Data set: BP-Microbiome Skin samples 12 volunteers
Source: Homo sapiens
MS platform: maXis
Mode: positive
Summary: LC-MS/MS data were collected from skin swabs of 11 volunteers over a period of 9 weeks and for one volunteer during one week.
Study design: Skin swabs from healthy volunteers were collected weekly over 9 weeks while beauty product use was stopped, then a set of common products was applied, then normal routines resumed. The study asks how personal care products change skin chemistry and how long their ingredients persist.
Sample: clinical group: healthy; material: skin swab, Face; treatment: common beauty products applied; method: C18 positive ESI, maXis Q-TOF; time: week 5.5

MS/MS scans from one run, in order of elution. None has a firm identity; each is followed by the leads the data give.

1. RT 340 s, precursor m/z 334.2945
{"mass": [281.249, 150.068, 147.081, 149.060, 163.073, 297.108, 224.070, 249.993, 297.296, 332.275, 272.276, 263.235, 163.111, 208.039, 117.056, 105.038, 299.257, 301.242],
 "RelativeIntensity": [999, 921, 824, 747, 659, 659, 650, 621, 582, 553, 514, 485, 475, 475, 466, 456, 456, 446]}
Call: Best ion formula, uncertain: C18H40NO4+. A better scan would help confirm this. Some main peaks are unassigned, so the spectrum may be mixed.

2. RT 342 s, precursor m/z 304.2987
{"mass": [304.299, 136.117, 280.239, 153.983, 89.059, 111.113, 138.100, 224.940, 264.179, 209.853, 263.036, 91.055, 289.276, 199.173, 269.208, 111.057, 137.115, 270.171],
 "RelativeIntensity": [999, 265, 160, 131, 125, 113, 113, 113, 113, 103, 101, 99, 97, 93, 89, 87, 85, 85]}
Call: Best ion formula, uncertain: C21H38N+. A better scan would help confirm this.

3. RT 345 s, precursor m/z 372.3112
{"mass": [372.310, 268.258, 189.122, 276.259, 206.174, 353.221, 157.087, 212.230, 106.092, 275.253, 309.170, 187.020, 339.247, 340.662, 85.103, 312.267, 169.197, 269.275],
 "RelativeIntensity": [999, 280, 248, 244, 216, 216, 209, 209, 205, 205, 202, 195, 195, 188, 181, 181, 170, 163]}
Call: Best ion formula, uncertain: C21H42NO4+. A better scan would help confirm this. Some main peaks are unassigned, so the spectrum may be mixed.

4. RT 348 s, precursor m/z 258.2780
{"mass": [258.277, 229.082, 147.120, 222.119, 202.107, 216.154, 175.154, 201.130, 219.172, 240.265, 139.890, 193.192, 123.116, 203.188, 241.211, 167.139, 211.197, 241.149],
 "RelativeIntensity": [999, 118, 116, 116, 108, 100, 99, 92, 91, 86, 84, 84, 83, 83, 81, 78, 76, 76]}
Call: Best ion formula, uncertain: C16H36NO+. A better scan would help confirm this.

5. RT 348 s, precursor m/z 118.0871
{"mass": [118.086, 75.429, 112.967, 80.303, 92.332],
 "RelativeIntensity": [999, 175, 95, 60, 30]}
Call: Best ion formula, uncertain: C5H12NO2+. A better scan would help confirm this.

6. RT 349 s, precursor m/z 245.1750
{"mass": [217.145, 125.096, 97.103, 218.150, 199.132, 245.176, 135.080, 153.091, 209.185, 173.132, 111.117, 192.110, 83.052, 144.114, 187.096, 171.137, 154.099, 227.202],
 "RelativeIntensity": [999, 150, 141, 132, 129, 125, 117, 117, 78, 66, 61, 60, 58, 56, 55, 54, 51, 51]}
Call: [M+H]+ of C13H24O4; best candidate, uncertain: Diethyl azelate, CCOC(=O)CCCCCCCC(=O)OCC. (p = 0.52).
Annotated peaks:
245.176 precursor
217.145 C11H21O4+ (loss of C2H4)
199.132 C11H19O3+ (loss of C2H6O)
187.096 C9H15O4+ (loss of C4H10)
173.132 C13H17+ (loss of H8O4)
171.137 C10H19O2+ (loss of C3H6O2)
125.096 C8H13O+
111.117 C8H15+
Possible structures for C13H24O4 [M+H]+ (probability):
Diethyl azelate, CCOC(=O)CCCCCCCC(=O)OCC, p=0.52
diethyl 2-methyloctanedioate, CCOC(=O)CCCCCC(C)C(=O)OCC, p=0.03
other, p=0.45

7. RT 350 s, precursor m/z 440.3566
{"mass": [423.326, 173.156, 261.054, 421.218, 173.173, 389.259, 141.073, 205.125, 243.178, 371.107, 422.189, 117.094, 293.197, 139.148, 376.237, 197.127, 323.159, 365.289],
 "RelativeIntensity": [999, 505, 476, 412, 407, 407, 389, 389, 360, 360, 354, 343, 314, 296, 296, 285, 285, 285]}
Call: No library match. No confident formula. Small ions: 139.148 C10H19+.

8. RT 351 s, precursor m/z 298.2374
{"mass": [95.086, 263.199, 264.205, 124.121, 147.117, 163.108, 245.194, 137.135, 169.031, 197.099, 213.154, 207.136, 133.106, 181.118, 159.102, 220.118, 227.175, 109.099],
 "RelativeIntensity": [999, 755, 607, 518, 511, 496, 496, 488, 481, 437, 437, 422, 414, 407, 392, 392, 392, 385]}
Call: Best ion formula, uncertain: C17H32NO3+. Some main peaks are unassigned, so the spectrum may be mixed.

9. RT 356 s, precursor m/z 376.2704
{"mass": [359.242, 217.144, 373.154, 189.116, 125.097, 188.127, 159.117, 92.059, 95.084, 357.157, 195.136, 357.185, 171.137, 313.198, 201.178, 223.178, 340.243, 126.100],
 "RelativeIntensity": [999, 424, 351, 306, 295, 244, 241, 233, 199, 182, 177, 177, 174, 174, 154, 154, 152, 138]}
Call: Best ion formula, uncertain: C19H38NO6+. This ion alone may not settle the call. (p = 0.52).
Annotated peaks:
359.242 C19H35O6+ (loss of NH3)
313.198 C17H29O5+ (loss of C2H9NO)
217.144 C11H21O4+
195.136 C12H19O2+
188.127 C9H18NO3+
171.137 C10H19O2+
159.117 C12H15+
125.097 C8H13O+
95.084 C7H11+

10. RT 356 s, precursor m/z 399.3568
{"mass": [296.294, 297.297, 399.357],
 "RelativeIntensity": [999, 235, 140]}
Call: Likely pendecamaine, CCCCCCCCCCCCCCCC(=O)NCCC[N+](C)(C)CC(=O)[O-] or a close isomer (C23H46N2O3, [M+H]+). A better scan would help confirm this. (p = 0.75).
Annotated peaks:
399.357 precursor
296.294 C19H38NO+
Possible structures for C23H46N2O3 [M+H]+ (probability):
pendecamaine, CCCCCCCCCCCCCCCC(=O)NCCC[N+](C)(C)CC(=O)[O-], p=0.75
other, p=0.25

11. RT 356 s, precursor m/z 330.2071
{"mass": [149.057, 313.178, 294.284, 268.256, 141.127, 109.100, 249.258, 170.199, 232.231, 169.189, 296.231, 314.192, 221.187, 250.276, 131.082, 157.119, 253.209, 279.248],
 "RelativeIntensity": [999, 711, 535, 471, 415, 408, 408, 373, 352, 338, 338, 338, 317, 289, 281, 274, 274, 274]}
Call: Best ion formula, uncertain: C20H28NO3+. Some main peaks are unassigned, so the spectrum may be mixed.

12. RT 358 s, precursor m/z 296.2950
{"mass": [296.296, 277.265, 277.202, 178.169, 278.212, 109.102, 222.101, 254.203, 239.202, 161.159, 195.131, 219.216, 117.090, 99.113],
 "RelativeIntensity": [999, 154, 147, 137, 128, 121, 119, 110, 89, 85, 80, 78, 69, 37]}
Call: Best ion formula, uncertain: C19H38NO+. A better scan would help confirm this.

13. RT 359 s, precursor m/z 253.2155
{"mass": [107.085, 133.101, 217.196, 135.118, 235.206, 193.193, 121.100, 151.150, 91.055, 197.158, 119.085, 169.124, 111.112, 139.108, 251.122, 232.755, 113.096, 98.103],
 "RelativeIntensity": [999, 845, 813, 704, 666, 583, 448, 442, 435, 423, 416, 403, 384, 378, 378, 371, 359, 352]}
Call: Composition C16H29O2+; not identified further. Some main peaks are unassigned, so the spectrum may be mixed.

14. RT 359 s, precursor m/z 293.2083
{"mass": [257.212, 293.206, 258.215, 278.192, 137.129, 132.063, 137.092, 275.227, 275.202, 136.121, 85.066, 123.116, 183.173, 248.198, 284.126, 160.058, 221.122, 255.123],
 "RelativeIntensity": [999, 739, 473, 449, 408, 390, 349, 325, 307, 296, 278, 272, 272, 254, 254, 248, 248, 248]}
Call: Best ion formula, uncertain: C16H30NaO3+. This ion alone may not settle the call.

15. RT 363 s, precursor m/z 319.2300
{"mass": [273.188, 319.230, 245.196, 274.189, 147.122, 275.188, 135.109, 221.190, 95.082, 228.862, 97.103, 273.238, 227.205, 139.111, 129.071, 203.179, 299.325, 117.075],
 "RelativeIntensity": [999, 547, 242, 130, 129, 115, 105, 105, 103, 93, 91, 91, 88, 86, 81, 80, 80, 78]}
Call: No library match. Ranked ion formulas (unconfirmed): C17H35O3S+ (31% of fragment height). Precursor loses C2H6O to 273.188.

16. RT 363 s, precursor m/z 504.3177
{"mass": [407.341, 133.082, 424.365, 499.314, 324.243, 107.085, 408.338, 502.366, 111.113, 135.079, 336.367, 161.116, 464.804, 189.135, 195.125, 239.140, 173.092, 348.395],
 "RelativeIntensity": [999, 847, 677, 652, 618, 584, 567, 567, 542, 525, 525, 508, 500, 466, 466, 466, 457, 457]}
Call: Best ion formula, uncertain: C22H50NO9S+. A better scan would help confirm this. Some main peaks are unassigned, so the spectrum may be mixed.

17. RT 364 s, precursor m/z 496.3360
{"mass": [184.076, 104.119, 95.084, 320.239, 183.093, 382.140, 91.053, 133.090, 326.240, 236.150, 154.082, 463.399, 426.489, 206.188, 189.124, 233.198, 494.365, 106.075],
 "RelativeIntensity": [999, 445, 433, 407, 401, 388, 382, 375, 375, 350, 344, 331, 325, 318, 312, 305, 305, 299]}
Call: Best ion formula, uncertain: C24H51NO7P+. A better scan would help confirm this.

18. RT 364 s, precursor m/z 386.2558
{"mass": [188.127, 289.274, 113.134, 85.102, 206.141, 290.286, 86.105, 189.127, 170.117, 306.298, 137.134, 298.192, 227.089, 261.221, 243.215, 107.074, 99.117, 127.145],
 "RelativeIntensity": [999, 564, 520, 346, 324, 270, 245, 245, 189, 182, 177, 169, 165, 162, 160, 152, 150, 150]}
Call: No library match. No confident formula. Precursor loses SO3 to 306.298. Small ions: 113.134 C8H17+, 99.117 C7H15+, 85.102 C6H13+.

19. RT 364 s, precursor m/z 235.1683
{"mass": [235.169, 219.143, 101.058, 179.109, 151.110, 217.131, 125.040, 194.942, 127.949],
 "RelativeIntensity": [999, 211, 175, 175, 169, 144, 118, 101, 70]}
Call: Best ion formula, uncertain: C15H23O2+. A better scan would help confirm this.

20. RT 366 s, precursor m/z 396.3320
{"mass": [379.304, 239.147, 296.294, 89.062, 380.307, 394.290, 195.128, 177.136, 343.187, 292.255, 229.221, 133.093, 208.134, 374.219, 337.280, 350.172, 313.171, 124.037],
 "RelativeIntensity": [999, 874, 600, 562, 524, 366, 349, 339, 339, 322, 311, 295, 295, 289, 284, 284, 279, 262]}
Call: Best ion formula, uncertain: C20H46NO6+. Some main peaks are unassigned, so the spectrum may be mixed.

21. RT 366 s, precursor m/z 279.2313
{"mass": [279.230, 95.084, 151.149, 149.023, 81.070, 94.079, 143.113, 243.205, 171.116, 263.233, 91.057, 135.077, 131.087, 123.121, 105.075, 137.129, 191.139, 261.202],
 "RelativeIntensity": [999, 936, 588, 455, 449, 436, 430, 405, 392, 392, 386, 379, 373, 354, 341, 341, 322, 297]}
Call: Best ion formula, uncertain: C18H31O2+. Some main peaks are unassigned, so the spectrum may be mixed.

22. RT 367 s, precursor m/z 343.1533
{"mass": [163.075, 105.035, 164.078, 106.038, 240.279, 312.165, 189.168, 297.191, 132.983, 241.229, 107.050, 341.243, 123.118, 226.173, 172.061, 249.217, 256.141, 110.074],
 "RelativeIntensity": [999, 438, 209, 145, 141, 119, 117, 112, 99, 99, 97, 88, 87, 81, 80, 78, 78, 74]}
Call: [M+H]+ of C20H22O5; best candidate, uncertain: Di(propylene glycol) dibenzoate, CC(COCC(C)OC(=O)c1ccccc1)OC(=O)c1ccccc1. (p = 0.52).
Annotated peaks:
163.075 C10H11O2+
123.118 C9H15+
107.050 C7H7O+
105.035 C7H5O+
Possible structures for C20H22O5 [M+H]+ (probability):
Di(propylene glycol) dibenzoate, CC(COCC(C)OC(=O)c1ccccc1)OC(=O)c1ccccc1, p=0.52
2-(2-benzoyloxypropoxy)propyl benzoate, CC(COC(=O)c1ccccc1)OCC(C)OC(=O)c1ccccc1, p=0.07
3-(3-benzoyloxypropoxy)propyl benzoate, O=C(OCCCOCCCOC(=O)c1ccccc1)c1ccccc1, p=0.07
other, p=0.34

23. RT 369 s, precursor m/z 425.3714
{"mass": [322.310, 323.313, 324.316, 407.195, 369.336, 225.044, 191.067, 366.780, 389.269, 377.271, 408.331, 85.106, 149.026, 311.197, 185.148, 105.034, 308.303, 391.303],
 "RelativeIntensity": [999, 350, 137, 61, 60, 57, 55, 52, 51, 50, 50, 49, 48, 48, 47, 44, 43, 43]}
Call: C25H49N2O3+; most likely C25H48N2O3 as [M+H]+. No structure assigned. A better scan would help confirm this. (p = 0.76).
Annotated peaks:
369.336 C23H45O3+ (loss of C2H4N2)
322.310 C21H40NO+
105.034 C7H5O+
Possible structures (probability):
CCCCCCCCC=CCCCCCCCC(=O)NCCC[N+](C)(C)CC(=O)[O-] as [M+H]+, p=0.14
CCCCCCCCC=CCCCCCCCC(=O)NCCC[N+](C)(C)CC(=O)O as [M]+, p=0.06
other, p=0.80

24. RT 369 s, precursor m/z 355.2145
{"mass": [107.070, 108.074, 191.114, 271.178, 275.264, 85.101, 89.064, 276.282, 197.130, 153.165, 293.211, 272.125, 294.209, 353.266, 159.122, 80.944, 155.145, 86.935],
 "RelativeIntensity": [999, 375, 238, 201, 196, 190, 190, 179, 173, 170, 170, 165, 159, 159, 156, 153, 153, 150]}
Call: Best ion formula, uncertain: C16H35O6S+. A better scan would help confirm this. Some main peaks are unassigned, so the spectrum may be mixed.

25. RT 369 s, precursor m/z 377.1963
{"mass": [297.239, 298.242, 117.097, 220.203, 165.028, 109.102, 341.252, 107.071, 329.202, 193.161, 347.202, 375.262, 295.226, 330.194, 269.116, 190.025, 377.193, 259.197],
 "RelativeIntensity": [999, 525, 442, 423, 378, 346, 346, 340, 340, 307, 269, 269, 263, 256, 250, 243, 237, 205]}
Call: Best ion formula, uncertain: C16H34NaO6S+. This ion alone may not settle the call. Some main peaks are unassigned, so the spectrum may be mixed.
